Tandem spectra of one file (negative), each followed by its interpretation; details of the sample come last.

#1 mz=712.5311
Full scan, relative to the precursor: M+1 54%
78.958(62)
140.012(43) (C2H7NO4P-)
196.039(34)
265.218(999) (C17H29O2-)
267.237(23)
267.271(25)
279.235(57) (C18H31O2-)
464.318(60) (C23H47NO6P-)
Identity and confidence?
Ion formula probably C40H75NO7P-. It comes off at 11.3 min.

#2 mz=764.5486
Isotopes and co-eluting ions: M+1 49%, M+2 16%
60.940(112)
78.958(107)
140.011(76)
241.218(999) (C15H29O2-)
255.233(823) (C16H31O2-)
281.249(460) (C18H33O2-)
283.264(70) (C18H35O2-)
301.217(63) (C20H29O2-)
303.233(476) (C20H31O2-)
704.535(63)
Identity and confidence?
Ion formula probably C40H79NO10P-. This ion alone may not settle the call. It comes off at 10.2 min.

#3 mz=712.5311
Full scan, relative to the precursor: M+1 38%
60.938(38)
78.958(75)
140.011(38)
155.014(34)
196.038(39)
267.233(216) (C17H31O2-)
269.249(49) (C17H33O2-)
279.233(999) (C18H31O2-)
281.248(77)
450.300(54) (C22H45NO6P-)
Best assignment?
Ion formula probably C40H75NO7P-. It comes off at 10.9 min.

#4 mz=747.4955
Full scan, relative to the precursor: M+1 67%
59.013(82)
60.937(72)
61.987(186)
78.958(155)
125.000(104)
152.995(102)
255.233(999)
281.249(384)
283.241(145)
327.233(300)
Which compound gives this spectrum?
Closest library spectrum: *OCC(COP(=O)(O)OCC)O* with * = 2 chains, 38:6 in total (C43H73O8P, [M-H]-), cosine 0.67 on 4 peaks; too weak to name it. It comes off at 9.6 min.

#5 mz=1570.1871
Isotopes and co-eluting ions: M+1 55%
255.233(290) (C16H31O2-)
256.236(103)
283.262(125)
301.708(129)
349.275(999) (C22H37O3-)
432.289(51) (C22H43NO5P-)
450.301(58) (C22H45NO6P-)
711.108(56)
740.432(50)
782.570(79)
Best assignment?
A weak lead: PC 36:2, C44H84NO8P, [2M-H]-. This ion alone may not settle the call. It comes off at 11.4 min.

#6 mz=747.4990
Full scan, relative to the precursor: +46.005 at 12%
60.934(69)
60.937(110)
61.987(140)
78.958(111)
125.000(121)
181.026(78)
257.228(119) (C19H29-)
281.249(999) (C18H33O2-)
301.218(693) (C20H29O2-)
701.861(97)
Identity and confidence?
Ion formula probably C43H72O8P-. It comes off at 9.3 min.

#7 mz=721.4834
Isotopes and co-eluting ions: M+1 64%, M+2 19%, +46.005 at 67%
60.928(56)
60.932(51)
78.958(86)
125.000(59)
181.027(55) (C5H10O5P-)
277.218(718) (C18H29O2-)
279.233(999) (C18H31O2-)
459.255(37)
685.636(34)
701.689(63)
Identity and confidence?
C41H70O8P-; most likely C41H71O8P as [M-H]-. No structure assigned. Class: Glycerophospholipids. It comes off at 8.7 min.
Structure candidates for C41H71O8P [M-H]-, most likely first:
  CCC=CCC=CCC=CCCCCCCCC(=O)OC(COC(=O)CCCCCCCC=CCC=CCCCCC)COP(=O)(O)OCC, p=0.30
  other, p=0.70

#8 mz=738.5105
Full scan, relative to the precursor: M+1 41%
60.936(39)
60.939(58)
78.958(81)
140.011(84)
277.218(999) (C18H29O2-)
279.234(84) (C18H31O2-)
281.249(626) (C18H33O2-)
301.703(85)
404.662(39)
701.054(57)
What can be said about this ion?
C41H73NO8P-; most likely C41H74NO8P as [M-H]-. No structure assigned. Class: Glycerophospholipids. This scan alone may not settle the call. It comes off at 9.8 min.

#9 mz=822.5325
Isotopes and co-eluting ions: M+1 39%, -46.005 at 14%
60.933(416)
78.958(223)
227.201(999)
253.218(774) (C16H29O2-)
277.219(486) (C18H29O2-)
283.244(295) (C21H31-)
301.218(634) (C20H29O2-)
327.235(688) (C22H31O2-)
702.048(287)
702.178(317)
Best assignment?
Ion formula probably C45H77NO10P-. This ion alone may not settle the call. It comes off at 8.7 min.

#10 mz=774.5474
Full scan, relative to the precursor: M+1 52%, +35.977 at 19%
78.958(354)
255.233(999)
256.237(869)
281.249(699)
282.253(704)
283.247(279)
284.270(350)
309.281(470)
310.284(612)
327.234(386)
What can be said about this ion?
Ion formula probably C45H77NO7P-. It comes off at 11.3 min.

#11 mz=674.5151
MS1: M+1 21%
60.938(28)
78.958(72)
140.011(40)
196.038(34)
227.202(416)
255.233(999) (C16H31O2-)
418.272(29)
436.284(26)
What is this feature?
C37H73NO7P-; most likely C37H74NO7P as [M-H]-. No structure assigned. Class: Glycerophospholipids. It comes off at 11.3 min.

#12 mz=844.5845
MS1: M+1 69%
60.941(163)
78.958(176)
140.011(170)
279.233(151) (C18H31O2-)
281.249(291) (C18H33O2-)
283.243(254)
295.266(163) (C19H35O2-)
327.233(496) (C22H31O2-)
329.250(132) (C22H33O2-)
337.312(999) (C22H41O2-)
Best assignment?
A weak lead: PE 44:7, C49H84NO8P, [M-H]-. It comes off at 11.3 min.

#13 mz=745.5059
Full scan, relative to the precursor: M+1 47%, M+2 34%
78.958(212)
152.995(260)
218.964(87)
218.988(136)
253.217(443)
255.233(514) (C16H31O2-)
279.233(868) (C18H31O2-)
281.249(999) (C18H33O2-)
327.234(97) (C22H31O2-)
745.499(120) (C40H74O10P- (precursor))
Best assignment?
Ion formula probably C40H74O10P-. It comes off at 9.7 min.

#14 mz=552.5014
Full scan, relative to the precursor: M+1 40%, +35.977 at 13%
215.232(853)
225.222(845) (C15H29O-)
237.223(240) (C16H29O-)
253.219(205) (C16H29O2-)
253.255(151) (C17H33O-)
266.249(152) (C17H32NO-)
271.227(279)
296.262(437) (C18H34NO2-)
312.256(165) (C18H34NO3-)
552.500(999) (C34H66NO4- (precursor))
Which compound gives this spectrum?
Ion formula probably C34H66NO4-. It comes off at 10.4 min.

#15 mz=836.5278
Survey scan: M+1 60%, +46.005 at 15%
60.940(292)
78.958(319)
140.011(210) (C6H4O4-•)
257.230(227) (C19H29-)
267.234(453) (C17H31O2-)
283.244(220) (C21H31-)
301.219(999) (C20H29O2-)
327.234(482) (C22H31O2-)
329.247(551)
711.413(350)
Best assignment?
C49H75NO8P-; most likely C49H76NO8P as [M-H]-. No structure assigned. Class: Glycerophospholipids. This scan alone may not settle the call. It comes off at 8.9 min.

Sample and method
Species: Danio rerio
Mass spectrometer: Thermo Q Exactive HF-X Orbitrap
Preparation in this study: Whole zebrafish (4 weeks) homogenized in MTBE/methanol/water; upper phase dried, reconstituted in IPA. Reversed-phase C18 UPLC, Q Exactive, positive/negative switching, data-dependent MS/MS; LipidSearch.
Genotype: wild type
Material: muscle
Method: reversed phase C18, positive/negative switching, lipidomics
Time: 4 weeks
Sample: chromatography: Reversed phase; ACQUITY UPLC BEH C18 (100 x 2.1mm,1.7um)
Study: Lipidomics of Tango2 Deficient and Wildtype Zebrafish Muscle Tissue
